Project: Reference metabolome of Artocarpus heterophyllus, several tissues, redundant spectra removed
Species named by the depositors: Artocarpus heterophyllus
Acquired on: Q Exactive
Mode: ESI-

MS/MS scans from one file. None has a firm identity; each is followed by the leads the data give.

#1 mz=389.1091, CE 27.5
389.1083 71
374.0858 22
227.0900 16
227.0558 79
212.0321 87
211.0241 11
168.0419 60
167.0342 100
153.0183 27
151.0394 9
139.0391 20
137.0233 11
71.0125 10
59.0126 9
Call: Likely formula C16H22O11 ([M-H]-, ion C16H21O11-).

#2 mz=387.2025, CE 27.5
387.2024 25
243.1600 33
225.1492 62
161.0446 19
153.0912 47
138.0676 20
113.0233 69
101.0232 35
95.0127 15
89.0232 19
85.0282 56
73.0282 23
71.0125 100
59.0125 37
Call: Precursor loses C6H10O5 to 225.1492. Low-mass fragments fit 138.0676 C6H8N3O-. No formula scored well. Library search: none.

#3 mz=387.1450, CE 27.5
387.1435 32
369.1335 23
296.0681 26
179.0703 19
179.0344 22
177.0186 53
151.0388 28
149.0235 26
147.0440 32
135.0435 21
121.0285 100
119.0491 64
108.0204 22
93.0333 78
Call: Likely formula C21H24O7 ([M-H]-, ion C21H23O7-).

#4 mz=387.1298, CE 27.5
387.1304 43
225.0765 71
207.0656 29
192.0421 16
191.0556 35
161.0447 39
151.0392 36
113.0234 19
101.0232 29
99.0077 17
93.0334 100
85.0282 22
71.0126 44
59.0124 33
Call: The ion is C17H23O10-.

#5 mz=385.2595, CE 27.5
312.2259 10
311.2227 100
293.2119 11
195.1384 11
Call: Candidate ion formulas, none certain: C21H37O6- (score 0.77, explains 41%). Assuming C21H37O6-: peaks explained: 311.2227 C18H31O4-, 293.2119 C18H29O3-. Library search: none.

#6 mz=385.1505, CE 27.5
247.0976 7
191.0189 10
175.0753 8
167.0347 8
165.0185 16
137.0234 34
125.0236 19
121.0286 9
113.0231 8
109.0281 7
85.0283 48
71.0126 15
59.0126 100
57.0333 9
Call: Likely formula C18H26O9 ([M-H]-, ion C18H25O9-).

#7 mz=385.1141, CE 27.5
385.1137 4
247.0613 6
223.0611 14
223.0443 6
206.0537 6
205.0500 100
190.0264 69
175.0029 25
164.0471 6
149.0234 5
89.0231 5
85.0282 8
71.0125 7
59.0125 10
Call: Best ion formula, uncertain: C17H21O10-. This spectrum alone may not be enough to confirm it.

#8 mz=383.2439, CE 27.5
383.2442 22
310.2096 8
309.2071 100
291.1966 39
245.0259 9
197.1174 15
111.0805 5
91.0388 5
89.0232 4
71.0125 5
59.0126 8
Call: Candidate ion formulas, none certain: C21H35O6- (score 0.48, explains 30%). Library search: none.

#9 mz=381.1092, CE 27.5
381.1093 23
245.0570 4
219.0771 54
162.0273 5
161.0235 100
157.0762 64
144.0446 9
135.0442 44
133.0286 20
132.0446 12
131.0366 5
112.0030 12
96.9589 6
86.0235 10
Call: The ion is C20H17N2O6-.

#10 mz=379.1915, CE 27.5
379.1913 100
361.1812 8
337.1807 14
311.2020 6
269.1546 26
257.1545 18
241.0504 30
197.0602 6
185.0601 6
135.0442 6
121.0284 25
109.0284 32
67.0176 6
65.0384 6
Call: Likely formula C24H28O4 ([M-H]-, ion C24H27O4-). Confidence 0.97.
Peak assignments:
- 379.1913 = C24H27O4- (precursor)
- 361.1812 = C24H25O3- (loss of H2O)
- 337.1807 = C22H25O3- (loss of C2H2O)
- 269.1546 = C18H21O2-
- 257.1545 = C17H21O2-
- 241.0504 = C14H9O4-
Chance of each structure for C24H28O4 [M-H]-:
- CC(C)=CCCC(C)=CCc1c(O)cc(O)cc1C=Cc1ccc(O)cc1O (0.15)
- Chlorophorin, CC(C)=CCCC(C)=CCc1c(O)cc(C=Cc2ccc(O)cc2O)cc1O (0.05)
- not listed (0.80)

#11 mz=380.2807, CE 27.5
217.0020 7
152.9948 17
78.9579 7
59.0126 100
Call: Best ion formula, uncertain: C22H38NO4-.

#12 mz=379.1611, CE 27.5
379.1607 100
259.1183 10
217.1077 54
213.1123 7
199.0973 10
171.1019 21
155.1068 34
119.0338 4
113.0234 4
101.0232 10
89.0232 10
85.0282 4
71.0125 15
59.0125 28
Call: Best ion formula, uncertain: C16H27O10-. This spectrum alone may not be enough to confirm it.

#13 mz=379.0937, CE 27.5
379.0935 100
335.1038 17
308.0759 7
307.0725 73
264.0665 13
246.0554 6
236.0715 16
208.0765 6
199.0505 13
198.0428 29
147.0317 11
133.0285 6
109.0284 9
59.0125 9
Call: Likely formula C20H16N2O6 ([M-H]-, ion C20H15N2O6-). Confidence 0.73.
Peak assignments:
- 379.0935 = C20H15N2O6- (precursor)
- 335.1038 = C19H15N2O4- (loss of CO2)
- 307.0725 = C17H11N2O4- (loss of C3H4O2)
- 264.0665 = C16H10NO3-
- 236.0715 = C15H10NO2-
- 208.0765 = C14H10NO-
Chance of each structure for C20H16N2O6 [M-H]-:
- CC(Oc1ccc(C=C2C(=O)NC(=O)N(c3ccccc3)C2=O)cc1)C(=O)O (0.38)
- CC(Oc1ccccc1C=C1C(=O)NC(=O)N(c2ccccc2)C1=O)C(=O)O (0.11)
- not listed (0.51)

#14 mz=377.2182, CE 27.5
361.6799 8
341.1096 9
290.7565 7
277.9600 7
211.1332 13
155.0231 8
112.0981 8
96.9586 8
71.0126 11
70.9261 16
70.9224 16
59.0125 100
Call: Best ion formula, uncertain: C18H33O8-.

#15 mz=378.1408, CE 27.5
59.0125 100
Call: Candidate ion formulas, none certain: C19H25ClN3OS- (score 0.21, explains 78%). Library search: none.

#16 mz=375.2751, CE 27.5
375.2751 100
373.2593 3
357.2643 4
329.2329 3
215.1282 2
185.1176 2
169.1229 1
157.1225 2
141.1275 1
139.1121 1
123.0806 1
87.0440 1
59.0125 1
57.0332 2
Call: Precursor loses H2O to 357.2643, C2H6O to 329.2329. No formula scored well. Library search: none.

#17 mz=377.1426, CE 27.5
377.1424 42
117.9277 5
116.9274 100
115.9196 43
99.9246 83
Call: Reads as iron adduct ion (FeC16H32NO3Cl-). Confidence 0.59.

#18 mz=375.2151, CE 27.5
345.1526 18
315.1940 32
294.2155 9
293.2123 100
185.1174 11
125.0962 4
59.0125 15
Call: Precursor loses C2H4O2 to 315.1940. No formula scored well. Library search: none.

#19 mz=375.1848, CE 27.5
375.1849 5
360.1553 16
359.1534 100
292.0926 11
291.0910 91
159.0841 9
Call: Candidate ion formulas, none certain: C20H28N2O3P- (score 0.13, explains 53%). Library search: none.

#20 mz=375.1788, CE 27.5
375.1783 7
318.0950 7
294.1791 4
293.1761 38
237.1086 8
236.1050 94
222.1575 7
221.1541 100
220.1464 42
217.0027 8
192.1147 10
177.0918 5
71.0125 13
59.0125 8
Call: No formula scored well. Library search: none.

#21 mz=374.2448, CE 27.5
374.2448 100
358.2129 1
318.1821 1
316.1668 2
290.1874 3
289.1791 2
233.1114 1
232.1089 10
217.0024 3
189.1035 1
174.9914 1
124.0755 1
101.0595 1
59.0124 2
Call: Likely formula C21H33N3O3 ([M-H]-, ion C21H32N3O3-). Likely class: Benzene and substituted derivatives. Confidence 0.80.
Peak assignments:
- 374.2448 = C21H32N3O3- (precursor)
- 318.1821 = C17H24N3O3- (loss of C4H8)
- 316.1668 = C17H22N3O3- (loss of C4H10)
- 290.1874 = C16H24N3O2- (loss of C5H8O)
- 232.1089 = C12H14N3O2-
- 189.1035 = C11H13N2O-
Chance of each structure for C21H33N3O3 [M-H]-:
- CC(C)(C)C(=O)Nc1cc(NC(=O)C(C)(C)C)cc(NC(=O)C(C)(C)C)c1 (0.47)
- CC(C)(C)C(=O)Nc1ccc(NC(=O)C(C)(C)C)c(NC(=O)C(C)(C)C)c1 (0.04)
- N-[3,5-bis(2-methylbutanoylamino)phenyl]-2-methylbutanamide, CCC(C)C(=O)Nc1cc(NC(=O)C(C)CC)cc(NC(=O)C(C)CC)c1 (0.04)
- not listed (0.45)

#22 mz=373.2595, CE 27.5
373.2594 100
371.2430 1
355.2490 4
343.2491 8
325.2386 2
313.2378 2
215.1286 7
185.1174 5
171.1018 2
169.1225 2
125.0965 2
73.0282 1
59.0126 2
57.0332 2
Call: Precursor loses H2O to 355.2490, CH2O to 343.2491. No formula scored well. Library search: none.

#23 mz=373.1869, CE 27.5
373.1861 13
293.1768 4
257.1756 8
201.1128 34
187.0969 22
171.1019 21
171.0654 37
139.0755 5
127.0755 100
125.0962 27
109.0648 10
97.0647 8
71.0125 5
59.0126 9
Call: The ion is C18H29O8-.

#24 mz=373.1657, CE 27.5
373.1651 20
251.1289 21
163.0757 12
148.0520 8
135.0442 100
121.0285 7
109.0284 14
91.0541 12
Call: Likely formula C21H26O6 ([M-H]-, ion C21H25O6-).

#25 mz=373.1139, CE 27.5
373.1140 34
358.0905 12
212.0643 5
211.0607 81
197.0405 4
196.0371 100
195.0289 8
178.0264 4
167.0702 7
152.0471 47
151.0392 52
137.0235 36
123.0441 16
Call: Likely formula C16H22O10 ([M-H]-, ion C16H21O10-).

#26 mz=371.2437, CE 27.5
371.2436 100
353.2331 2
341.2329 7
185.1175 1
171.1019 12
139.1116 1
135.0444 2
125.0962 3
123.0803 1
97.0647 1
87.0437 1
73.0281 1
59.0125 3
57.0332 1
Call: Precursor loses H2O to 353.2331, CH2O to 341.2329. No formula scored well. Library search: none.

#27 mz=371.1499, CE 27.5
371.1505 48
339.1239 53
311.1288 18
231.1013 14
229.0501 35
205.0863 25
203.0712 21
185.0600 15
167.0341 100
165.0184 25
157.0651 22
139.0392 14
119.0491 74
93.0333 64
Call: The ion is C21H23O6-.

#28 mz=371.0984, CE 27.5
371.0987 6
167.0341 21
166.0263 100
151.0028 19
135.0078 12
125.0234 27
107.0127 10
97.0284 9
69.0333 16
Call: Best ion formula, uncertain: C16H19O10-. This spectrum alone may not be enough to confirm it.

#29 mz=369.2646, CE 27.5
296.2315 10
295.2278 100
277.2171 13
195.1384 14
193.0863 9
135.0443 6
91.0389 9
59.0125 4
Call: Candidate ion formulas, none certain: C21H37O5- (score 0.62, explains 33%). Assuming C21H37O5-: fragments: 295.2278 C18H31O3-, 277.2171 C18H29O2-. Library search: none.
